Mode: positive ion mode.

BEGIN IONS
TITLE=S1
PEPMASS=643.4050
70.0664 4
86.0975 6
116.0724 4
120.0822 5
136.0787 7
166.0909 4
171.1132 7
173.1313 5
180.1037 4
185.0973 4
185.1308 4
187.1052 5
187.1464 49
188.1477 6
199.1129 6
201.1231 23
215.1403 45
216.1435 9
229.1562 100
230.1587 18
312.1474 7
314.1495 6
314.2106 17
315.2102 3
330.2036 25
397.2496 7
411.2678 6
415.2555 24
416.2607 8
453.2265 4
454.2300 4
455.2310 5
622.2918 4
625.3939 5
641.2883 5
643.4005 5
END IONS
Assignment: Low-mass fragments fit 120.0822 C8H10N+, 86.0975 C5H12N+. No confident formula. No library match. It comes off at 3.5 min.

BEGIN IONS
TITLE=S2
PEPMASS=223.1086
84.0821 4
91.0562 2
101.0598 3
103.0551 13 C8H7+
119.0514 2
120.0816 100 C8H10N+
121.0855 8
122.0590 2
124.0417 2
126.0558 85 C6H8NO2+ (loss of C5H7NO)
127.0393 9 C6H7O3+ (loss of C5H8N2)
131.0478 2
134.0621 2
135.0610 2
136.0774 3
162.0637 2
164.0694 2
166.0863 5 C9H12NO2+ (loss of C2H3NO)
180.1095 2
208.0977 3
END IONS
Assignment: Ion C11H15N2O3+, likely [M+H]+ of C11H14N2O3; structure open. Class: Carboxylic acids and derivatives. It comes off at 0.8 min.
Chance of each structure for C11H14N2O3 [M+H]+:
Glycyl-phenylalanine, NCC(=O)NC(Cc1ccccc1)C(=O)O, p=0.42
other, p=0.58

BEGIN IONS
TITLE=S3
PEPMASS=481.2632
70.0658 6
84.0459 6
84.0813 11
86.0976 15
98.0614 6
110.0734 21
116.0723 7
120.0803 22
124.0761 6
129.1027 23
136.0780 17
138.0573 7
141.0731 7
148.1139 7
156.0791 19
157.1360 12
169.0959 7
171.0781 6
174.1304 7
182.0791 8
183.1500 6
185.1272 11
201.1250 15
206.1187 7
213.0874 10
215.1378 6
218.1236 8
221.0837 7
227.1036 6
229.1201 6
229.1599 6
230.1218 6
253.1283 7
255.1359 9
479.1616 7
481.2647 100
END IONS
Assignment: Low-mass fragments fit 148.1139 C10H14N+, 116.0723 C5H10NO2+, 98.0614 C5H8NO+, 86.0976 C5H12N+, 84.0813 C5H10N+, 84.0459 C4H6NO+, 70.0658 C4H8N+. Commonly read as 86.0976 (leucine or isoleucine immonium), 84.0813 (lysine or pipecolate immonium), 84.0459 (glutamate or glutamine fragment), though other structures fit. No confident formula. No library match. It comes off at 3.1 min.

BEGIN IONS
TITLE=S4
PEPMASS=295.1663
70.0667 1
83.0506 3
84.0809 2
95.0611 4 C5H7N2+
97.0773 4 C5H9N2+
101.0599 7 C5H9O2+
107.0569 1
110.0733 2
120.0798 4
121.0766 4 C7H9N2+
122.0752 2
128.0768 2
129.1032 2
133.0769 20 C8H9N2+
134.0763 2
176.1071 1
177.1021 7
194.1115 1
195.1134 86 C10H15N2O2+
196.1173 10
197.1289 2
249.1597 2
253.1136 1
277.1574 1
293.1802 1
295.1662 100 C15H23N2O4+ (precursor)
END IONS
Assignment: Best ion formula, uncertain: C15H23N2O4+. It comes off at 2.3 min.

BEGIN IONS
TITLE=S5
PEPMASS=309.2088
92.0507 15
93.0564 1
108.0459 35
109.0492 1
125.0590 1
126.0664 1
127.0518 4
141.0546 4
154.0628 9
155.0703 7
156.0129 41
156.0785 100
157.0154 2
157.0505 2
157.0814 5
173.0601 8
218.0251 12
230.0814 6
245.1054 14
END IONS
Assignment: Low-mass fragments fit 108.0459 C6H6NO+, 92.0507 C6H6N+. No confident formula. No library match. It comes off at 3.8 min.

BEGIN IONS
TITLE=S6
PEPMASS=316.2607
70.0642 4
72.0815 4
81.0714 8 C6H9+
84.0829 7
86.0969 79 C5H12N+
98.0970 30 C6H12N+
99.0998 4
110.0741 12
112.1134 4 C7H14N+
116.1077 100 C6H14NO+
117.1101 6
125.0699 5
129.1020 4
130.0671 5 C9H8N+
132.1022 4
133.1335 28 C6H17N2O+
136.0759 6 C8H10NO+
156.1388 59 C9H18NO+
173.1264 4
184.1364 6
186.0726 4
201.1268 4
203.1770 4
209.0969 9
210.1147 4
212.0344 4
215.1059 4
216.0847 4
219.1184 6
227.0744 4
237.0959 8
248.1049 4
251.1170 5
256.0633 4
261.0904 7
316.2576 6
END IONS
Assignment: Ion C16H34N3O3+, likely [M+H]+ of C16H33N3O3; structure open. Class: Carboxylic acids and derivatives. This scan alone may not settle the call. It comes off at 2.6 min.

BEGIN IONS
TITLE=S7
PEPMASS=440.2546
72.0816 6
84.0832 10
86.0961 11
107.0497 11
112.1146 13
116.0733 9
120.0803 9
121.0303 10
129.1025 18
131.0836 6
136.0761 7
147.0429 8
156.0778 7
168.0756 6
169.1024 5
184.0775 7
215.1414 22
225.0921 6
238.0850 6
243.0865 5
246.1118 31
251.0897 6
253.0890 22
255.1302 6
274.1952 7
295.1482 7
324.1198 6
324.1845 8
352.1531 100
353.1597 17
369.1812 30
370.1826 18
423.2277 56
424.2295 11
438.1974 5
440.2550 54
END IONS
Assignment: Neutral losses: NH3 to 423.2277. Low-mass fragments fit 169.1024 C13H13+, 86.0961 C5H12N+, 72.0816 C4H10N+. Tentative formulas, best first: C23H35N3NaO4+ (69% of fragment height). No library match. It comes off at 2.4 min.

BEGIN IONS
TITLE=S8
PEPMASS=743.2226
137.0613 55 C8H9O2+
167.0730 13
179.0710 99 C10H11O3+
209.0828 12 C11H13O4+
215.1402 20
229.1575 25
307.0666 17 C11H15O10+
325.0748 23 C18H13O6+
326.2102 100 C18H30O5+•
327.2143 19
337.0743 37 C19H13O6+
341.1279 17 C16H21O8+
349.0775 13 C13H17O11+
379.0868 31 C21H15O7+
391.0859 65 C22H15O7+
392.0865 18
409.0944 40 C22H17O8+
481.1155 12 C25H21O10+
503.1367 13 C28H23O9+
511.1278 17 C26H23O11+
533.1481 24 C29H25O10+
557.1493 37
558.1432 15 C27H26O13+•
569.1427 12
587.1588 57
588.1613 15
605.1657 39 C32H29O12+
606.1761 18 C32H30O12+•
623.1769 25 C32H31O13+
653.1889 14 C33H33O14+ (loss of C3H6O3)
677.1938 46 C35H33O14+ (loss of CH6O3)
678.1948 19
689.1924 11 C36H33O14+ (loss of 3 H2O)
707.2014 53 C36H35O15+ (loss of 2 H2O)
708.2073 20
725.2106 26 C36H37O16+ (loss of H2O)
END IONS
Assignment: Best ion formula, uncertain: C36H39O17+. It comes off at 3.6 min.

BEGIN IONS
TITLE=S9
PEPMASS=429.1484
70.0674 11
84.0824 8 C5H10N+
86.0994 7
88.0213 8 C3H6NS+
99.0570 10 C4H7N2O+
110.0715 10
114.0375 6 C5H8NS+
120.0812 15 C8H10N+
129.1037 12 C6H13N2O+
132.0489 15 C5H10NOS+
136.0763 9 C8H10NO+
140.0708 5 C7H10NO2+
142.0880 31 C7H12NO2+
143.0910 5
147.1113 5
159.0597 52 C6H11N2OS+
160.0620 5
166.0871 7 C9H12NO2+
175.0550 10
184.0970 22 C9H14NO3+
199.1492 5 C15H19+
202.0912 7 C9H16NO2S+
226.1223 5 C8H21NO4P+
229.1026 7
243.1309 5
252.1361 6 C10H23NO4P+
259.1047 5
261.1281 58
262.1328 9
263.1263 7
283.0636 6 C13H15O5S+
313.1608 5
331.1695 100 C15H27N2O4S+ (loss of H3PO4)
332.1737 26
333.1663 7
427.2365 11
END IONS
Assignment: Ion C15H30N2O8PS+, likely [M+H]+ of C15H29N2O8PS; structure open. Class: Carboxylic acids and derivatives. This scan alone may not settle the call. It comes off at 3.2 min.
Chance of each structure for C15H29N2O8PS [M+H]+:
butanoyl-4'-phosphopantetheine, CCCC(=O)SCCNC(=O)CCNC(=O)C(O)C(C)(C)COP(=O)(O)O, p=0.38
other, p=0.62

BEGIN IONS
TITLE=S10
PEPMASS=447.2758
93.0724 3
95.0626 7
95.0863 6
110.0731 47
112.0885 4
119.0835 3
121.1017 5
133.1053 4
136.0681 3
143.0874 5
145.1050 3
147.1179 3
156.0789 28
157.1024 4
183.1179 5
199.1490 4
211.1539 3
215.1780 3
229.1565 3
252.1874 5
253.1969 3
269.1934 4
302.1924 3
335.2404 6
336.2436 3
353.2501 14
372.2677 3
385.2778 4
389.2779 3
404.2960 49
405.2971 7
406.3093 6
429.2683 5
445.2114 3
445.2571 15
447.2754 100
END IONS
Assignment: Neutral losses: H2O to 429.2683. Low-mass fragments fit 157.1024 C12H13+, 147.1179 C11H15+, 143.0874 C11H11+, 121.1017 C9H13+, 95.0863 C7H11+. No confident formula. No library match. It comes off at 4.2 min.

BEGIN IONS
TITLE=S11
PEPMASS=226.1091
70.0659 6 C4H8N+
80.0501 6 C5H6N+
84.0842 8
86.0629 5
91.0560 6 C7H7+
114.0540 8
125.0710 8
126.0556 100 C6H8NO2+
127.0405 12 C6H7O3+ (loss of C5H9NO)
127.0621 6
128.0612 4
129.0689 6
131.0496 12 C9H7O+ (loss of C2H9NO3)
131.0838 5
132.0457 5 C8H6NO+ (loss of C3H10O3)
133.0635 5
136.0766 6 C8H10NO+ (loss of C3H6O3)
145.0655 10 C10H9O+ (loss of CH7NO3)
147.0434 6
150.0920 5 C9H12NO+ (loss of C2H4O3)
153.0685 4
156.0838 5
159.0441 6 C10H7O2+ (loss of CH9NO2)
166.0968 10
173.0593 6
175.0392 17
184.0966 46
186.0648 4
190.0968 13
207.1109 4
208.1018 20
211.0798 10
212.0930 11 C10H14NO4+ (loss of CH2)
213.0566 18
214.0649 12
226.1095 30 C11H16NO4+ (precursor)
END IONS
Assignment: Ion C11H16NO4+, likely [M+H]+ of C11H15NO4; structure open. It comes off at 0.7 min.

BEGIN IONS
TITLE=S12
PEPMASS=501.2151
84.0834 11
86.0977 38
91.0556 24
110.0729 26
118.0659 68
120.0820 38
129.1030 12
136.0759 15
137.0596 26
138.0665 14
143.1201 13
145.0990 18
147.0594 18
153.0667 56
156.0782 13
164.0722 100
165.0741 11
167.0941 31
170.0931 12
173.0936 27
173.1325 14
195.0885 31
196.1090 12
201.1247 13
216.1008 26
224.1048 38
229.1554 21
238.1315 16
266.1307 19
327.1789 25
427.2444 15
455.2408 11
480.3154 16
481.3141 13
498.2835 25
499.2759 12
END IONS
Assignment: Low-mass fragments fit 143.1201 C7H15N2O+, 120.0820 C8H10N+, 118.0659 C8H8N+, 91.0556 C7H7+, 86.0977 C5H12N+. Commonly read as 120.0820 (phenylalanine immonium), 91.0556 (benzyl or tropylium), 86.0977 (leucine or isoleucine immonium), though other structures fit. No confident formula. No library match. It comes off at 3.2 min.

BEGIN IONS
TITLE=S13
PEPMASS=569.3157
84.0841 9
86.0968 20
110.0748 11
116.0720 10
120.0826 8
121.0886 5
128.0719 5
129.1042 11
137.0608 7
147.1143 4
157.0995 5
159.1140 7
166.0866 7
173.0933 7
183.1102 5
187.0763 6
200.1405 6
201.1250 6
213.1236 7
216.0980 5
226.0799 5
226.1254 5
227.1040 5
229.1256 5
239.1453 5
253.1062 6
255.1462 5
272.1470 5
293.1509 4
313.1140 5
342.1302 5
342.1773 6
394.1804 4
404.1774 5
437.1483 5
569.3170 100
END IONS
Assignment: Low-mass fragments fit 129.1042 C6H13N2O+, 120.0826 C8H10N+, 116.0720 C5H10NO2+, 86.0968 C5H12N+. Commonly read as 120.0826 (phenylalanine immonium), 86.0968 (leucine or isoleucine immonium), though other structures fit. No confident formula. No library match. It comes off at 3.3 min.

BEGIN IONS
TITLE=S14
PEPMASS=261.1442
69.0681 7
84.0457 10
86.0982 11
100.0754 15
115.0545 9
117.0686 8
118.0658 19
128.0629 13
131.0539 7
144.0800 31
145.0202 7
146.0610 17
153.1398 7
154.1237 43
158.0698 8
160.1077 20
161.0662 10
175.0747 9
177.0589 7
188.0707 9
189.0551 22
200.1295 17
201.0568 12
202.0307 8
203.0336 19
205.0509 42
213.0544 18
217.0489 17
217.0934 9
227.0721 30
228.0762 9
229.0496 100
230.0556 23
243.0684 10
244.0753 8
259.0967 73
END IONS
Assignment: Low-mass fragments fit 153.1398 C9H17N2+, 118.0658 C8H8N+, 115.0545 C9H7+, 86.0982 C5H12N+, 84.0457 C4H6NO+. No confident formula. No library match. It comes off at 1.1 min.

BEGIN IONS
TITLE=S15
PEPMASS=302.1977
70.0666 6 C4H8N+
81.0694 25 C6H9+
83.0504 14 C5H7O+
84.0484 8
84.0821 35 C5H10N+
86.0994 7
95.0875 9
100.0773 40 C5H10NO+
101.0608 26 C5H9O2+
110.0723 12
112.0765 100 C6H10NO+
113.0789 7
120.0811 6 C8H10N+
121.1037 9
130.0662 6 C9H8N+
131.0867 8 C10H11+
137.0595 11
138.0921 7 C8H12NO+
138.1295 6 C9H16N+
139.1144 8
140.0720 49 C7H10NO2+
148.1143 11
149.0951 13
150.0955 6
156.1022 11 C8H14NO2+
166.1233 19 C10H16NO+
168.1025 21 C9H14NO2+
184.1343 34 C10H18NO2+
199.0380 9
202.1480 9
220.1735 6
238.1799 30
266.1770 50 C15H24NO3+ (loss of 2 H2O)
267.1808 8
284.1916 8
302.1983 55 C15H28NO5+ (precursor)
END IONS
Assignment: Ion C15H28NO5+, likely [M+H]+ of C15H27NO5; structure open. It comes off at 2.9 min.

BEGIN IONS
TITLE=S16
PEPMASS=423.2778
95.0869 23 C7H11+
131.0863 25 C10H11+
133.1025 39 C10H13+
135.1186 29 C10H15+
137.0967 24 C9H13O+
143.0874 20 C11H11+
145.1022 19 C11H13+
147.1189 39 C11H15+
157.1022 50 C12H13+
159.1187 35 C12H15+
161.1344 18 C12H17+
163.1141 39 C11H15O+
175.1133 53 C12H15O+
175.1499 21 C13H19+
189.1292 20 C13H17O+
197.1334 24 C15H17+
199.1504 22 C15H19+
201.1284 19 C14H17O+
209.1334 18 C16H17+
211.1502 25 C16H19+
215.1449 25 C15H19O+
251.1794 19
269.1940 46
270.1982 28 C19H26O+•
291.2155 22
299.2399 20 C21H31O+
309.2243 28 C22H29O+
327.2322 17 C22H31O2+ (loss of C2H8O4)
333.2229 24 C24H29O+ (loss of H10O5)
335.2397 30
351.2364 100 C24H31O2+ (loss of H8O4)
352.2410 23
353.2499 43
369.2492 28
387.2569 23 C24H35O4+ (loss of 2 H2O)
405.2662 18 C24H37O5+ (loss of H2O)
END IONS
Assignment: Ion C24H39O6+, likely [M+H]+ of C24H38O6; structure open. Class: Steroids and steroid derivatives. It comes off at 3.9 min.

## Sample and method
Organism or sample type: Mus musculus
MS platform: maXis
This injection: method: C18 reverse phase, positive ESI, Bruker maXis Impact; health: healthy; material: feces; time: day 10; treatment: Salmonella infection; sex: female; extract: 50% methanol
Title: SEED - Mouse Fecal Samples
